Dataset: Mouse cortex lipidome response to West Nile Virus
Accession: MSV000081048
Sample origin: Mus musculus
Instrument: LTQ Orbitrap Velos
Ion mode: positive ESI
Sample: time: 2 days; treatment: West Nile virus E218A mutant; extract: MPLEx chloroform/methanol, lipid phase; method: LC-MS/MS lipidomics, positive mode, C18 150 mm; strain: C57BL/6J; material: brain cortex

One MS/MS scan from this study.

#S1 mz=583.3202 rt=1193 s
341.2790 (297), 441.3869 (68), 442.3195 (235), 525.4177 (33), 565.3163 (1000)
Ion formula probably C27H52O11P+. This scan alone may not settle the call.
